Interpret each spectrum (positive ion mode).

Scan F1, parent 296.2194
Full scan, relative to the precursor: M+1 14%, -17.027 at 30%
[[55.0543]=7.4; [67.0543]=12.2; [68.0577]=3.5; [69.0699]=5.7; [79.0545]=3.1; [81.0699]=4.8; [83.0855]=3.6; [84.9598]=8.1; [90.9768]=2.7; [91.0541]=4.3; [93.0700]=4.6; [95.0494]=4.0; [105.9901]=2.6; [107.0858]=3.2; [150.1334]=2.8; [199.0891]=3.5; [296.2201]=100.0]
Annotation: Fragments with one fitting formula: 95.0494 C6H7O+, 93.0700 C7H9+, 91.0541 C7H7+, 83.0855 C6H11+, 81.0699 C6H9+, 79.0545 C6H7+, 69.0699 C5H9+, 67.0543 C5H7+, 55.0543 C4H7+. Commonly read as 91.0541 (benzyl or tropylium), though other structures fit. Observed at 533 s. Energy setting: 60.

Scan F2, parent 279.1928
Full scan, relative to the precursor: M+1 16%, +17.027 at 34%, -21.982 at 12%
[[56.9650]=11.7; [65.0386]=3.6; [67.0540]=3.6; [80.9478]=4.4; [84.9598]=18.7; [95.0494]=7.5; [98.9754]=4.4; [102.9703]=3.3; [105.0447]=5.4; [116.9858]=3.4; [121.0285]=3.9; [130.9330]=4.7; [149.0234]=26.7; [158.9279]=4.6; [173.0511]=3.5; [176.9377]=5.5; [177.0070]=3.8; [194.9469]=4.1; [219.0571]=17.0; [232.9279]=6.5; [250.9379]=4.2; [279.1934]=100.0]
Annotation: Fragments with one fitting formula: 67.0540 C5H7+, 65.0386 C5H5+. Observed at 534 s. Energy setting: 60.

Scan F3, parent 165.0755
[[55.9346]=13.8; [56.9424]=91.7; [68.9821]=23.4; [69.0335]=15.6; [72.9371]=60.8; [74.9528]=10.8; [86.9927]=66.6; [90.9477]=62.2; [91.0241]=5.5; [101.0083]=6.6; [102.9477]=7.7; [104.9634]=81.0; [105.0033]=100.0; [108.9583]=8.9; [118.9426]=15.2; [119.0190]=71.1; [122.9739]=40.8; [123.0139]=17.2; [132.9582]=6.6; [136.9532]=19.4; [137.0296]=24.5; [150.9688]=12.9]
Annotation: Likely formula C6H12O5 ([M+H]+, ion C6H13O5+). Some main peaks are unassigned, so the spectrum may be mixed. The spectrum may be mixed. Observed at 534 s. Energy setting: 60.

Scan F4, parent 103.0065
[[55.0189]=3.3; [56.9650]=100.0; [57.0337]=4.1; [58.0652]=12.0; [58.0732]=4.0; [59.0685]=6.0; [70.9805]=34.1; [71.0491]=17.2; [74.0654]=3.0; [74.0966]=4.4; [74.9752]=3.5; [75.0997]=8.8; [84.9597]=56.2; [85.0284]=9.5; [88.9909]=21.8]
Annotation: Reads as inorganic or metal-containing ion. The spectrum may be mixed. Observed at 536 s. Energy setting: 60.

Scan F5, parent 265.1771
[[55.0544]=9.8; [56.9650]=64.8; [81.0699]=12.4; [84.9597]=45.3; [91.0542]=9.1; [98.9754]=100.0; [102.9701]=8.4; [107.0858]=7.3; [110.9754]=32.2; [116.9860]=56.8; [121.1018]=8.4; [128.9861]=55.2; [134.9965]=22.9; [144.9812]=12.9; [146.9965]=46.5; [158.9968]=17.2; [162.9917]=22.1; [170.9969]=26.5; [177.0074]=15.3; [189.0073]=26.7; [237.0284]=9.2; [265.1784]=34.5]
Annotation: Fragments with one fitting formula: 81.0699 C6H9+, 55.0544 C4H7+. The spectrum may be mixed. Observed at 537 s. Energy setting: 60.

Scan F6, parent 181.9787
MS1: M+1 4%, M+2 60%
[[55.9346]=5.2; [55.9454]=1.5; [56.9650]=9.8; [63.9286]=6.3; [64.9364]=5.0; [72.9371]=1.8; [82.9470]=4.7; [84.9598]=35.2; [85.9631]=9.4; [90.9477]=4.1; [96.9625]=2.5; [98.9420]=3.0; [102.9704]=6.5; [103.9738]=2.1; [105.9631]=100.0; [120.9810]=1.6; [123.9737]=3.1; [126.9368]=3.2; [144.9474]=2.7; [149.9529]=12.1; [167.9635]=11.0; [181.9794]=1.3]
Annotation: Reads as inorganic or metal-containing ion. Observed at 537 s. Energy setting: 60.

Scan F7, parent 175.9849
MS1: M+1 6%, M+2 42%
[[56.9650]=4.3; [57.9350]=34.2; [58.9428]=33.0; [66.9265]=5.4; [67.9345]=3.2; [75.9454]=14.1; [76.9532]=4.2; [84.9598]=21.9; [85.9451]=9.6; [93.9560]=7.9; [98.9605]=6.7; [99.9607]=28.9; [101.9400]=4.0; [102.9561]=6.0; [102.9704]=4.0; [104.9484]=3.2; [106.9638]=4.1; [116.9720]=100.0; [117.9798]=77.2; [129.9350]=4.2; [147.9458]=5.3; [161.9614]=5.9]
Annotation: Reads as inorganic or metal-containing ion. Observed at 537 s. Energy setting: 60.

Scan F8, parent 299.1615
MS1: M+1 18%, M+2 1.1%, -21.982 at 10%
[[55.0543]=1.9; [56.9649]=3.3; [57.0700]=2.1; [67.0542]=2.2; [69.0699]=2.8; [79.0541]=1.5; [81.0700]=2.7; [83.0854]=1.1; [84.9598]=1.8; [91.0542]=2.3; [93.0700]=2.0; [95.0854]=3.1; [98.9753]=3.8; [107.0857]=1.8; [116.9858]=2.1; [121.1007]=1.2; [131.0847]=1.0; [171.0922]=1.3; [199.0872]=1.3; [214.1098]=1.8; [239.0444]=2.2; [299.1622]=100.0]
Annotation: The ion is C17H24NaO3+. This ion alone may not settle the call. Observed at 538 s. Energy setting: 60.
Peak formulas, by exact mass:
- m/z 55.0543 C4H7+
- m/z 57.0700 C4H9+
- m/z 67.0542 C5H7+
- m/z 69.0699 C5H9+
- m/z 79.0541 C6H7+
- m/z 81.0700 C6H9+
- m/z 83.0854 C6H11+
- m/z 91.0542 C7H7+
- m/z 93.0700 C7H9+
- m/z 95.0854 C7H11+
- m/z 107.0857 C8H11+
- m/z 121.1007 C9H13+
- m/z 131.0847 C10H11+
- m/z 299.1622 C17H24NaO3+ (precursor)

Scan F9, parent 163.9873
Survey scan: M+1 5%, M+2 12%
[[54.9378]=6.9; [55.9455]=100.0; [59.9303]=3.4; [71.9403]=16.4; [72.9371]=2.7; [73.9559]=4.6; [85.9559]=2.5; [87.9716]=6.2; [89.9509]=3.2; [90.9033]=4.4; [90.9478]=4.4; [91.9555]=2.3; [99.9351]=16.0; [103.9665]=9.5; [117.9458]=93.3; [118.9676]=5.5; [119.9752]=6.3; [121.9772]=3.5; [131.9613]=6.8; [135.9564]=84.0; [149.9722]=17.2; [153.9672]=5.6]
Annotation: Reads as inorganic or metal-containing ion. Observed at 538 s. Energy setting: 60.

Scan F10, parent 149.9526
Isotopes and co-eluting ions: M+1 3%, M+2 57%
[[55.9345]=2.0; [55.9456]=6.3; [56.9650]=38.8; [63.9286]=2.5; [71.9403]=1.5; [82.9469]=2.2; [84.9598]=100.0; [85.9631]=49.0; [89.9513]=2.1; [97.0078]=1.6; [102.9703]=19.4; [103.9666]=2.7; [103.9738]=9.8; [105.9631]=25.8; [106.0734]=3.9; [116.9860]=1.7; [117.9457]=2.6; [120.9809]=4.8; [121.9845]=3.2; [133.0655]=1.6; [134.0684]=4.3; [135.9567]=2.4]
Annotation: Reads as inorganic or metal-containing ion. Observed at 539 s. Energy setting: 60.

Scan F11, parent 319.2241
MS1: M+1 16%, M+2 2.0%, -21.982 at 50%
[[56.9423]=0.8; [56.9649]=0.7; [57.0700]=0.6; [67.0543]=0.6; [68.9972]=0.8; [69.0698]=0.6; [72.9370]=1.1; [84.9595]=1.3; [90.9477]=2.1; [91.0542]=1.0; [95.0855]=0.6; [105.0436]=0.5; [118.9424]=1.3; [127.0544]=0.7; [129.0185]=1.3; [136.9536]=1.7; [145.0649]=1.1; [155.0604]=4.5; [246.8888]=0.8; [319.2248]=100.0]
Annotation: The ion is C18H32NaO3+. This ion alone may not settle the call. Observed at 539 s. Energy setting: 60.

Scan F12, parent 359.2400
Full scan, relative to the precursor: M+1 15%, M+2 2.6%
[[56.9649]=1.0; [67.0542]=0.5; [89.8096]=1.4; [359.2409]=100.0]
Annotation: The ion is C17H36NaO6+. This ion alone may not settle the call. Observed at 540 s. Energy setting: 60.

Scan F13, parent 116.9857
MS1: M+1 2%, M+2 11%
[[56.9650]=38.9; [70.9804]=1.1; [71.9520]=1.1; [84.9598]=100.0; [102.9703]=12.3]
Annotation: Reads as inorganic or metal-containing ion. Observed at 540 s. Energy setting: 60.

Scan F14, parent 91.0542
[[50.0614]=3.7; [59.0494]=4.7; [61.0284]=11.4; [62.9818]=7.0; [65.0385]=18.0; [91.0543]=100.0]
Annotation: Tentative composition C7H7+. Possibly formed in the source. The spectrum may be mixed. Observed at 543 s. Energy setting: 60.

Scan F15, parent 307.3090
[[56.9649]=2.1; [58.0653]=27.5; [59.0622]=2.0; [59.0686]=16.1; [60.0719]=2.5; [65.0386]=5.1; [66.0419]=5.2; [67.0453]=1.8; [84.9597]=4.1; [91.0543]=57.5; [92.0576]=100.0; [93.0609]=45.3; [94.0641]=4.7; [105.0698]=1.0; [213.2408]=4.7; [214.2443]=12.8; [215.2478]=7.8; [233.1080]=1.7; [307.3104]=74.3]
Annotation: Fragments with one fitting formula: 91.0543 C7H7+, 65.0386 C5H5+, 58.0653 C3H8N+. Commonly read as 91.0543 (benzyl or tropylium), though other structures fit. Observed at 544 s. Energy setting: 60.

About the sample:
MS platform: Thermo Q Exactive Orbitrap
Sample metadata: run type: pooled QC; method: positive mode, data-dependent top5 MS2; chromatography: Reversed phase; ACQUITY UPLC BEH C18 (100 x 2.1mm,1.7um); material: Plant
Data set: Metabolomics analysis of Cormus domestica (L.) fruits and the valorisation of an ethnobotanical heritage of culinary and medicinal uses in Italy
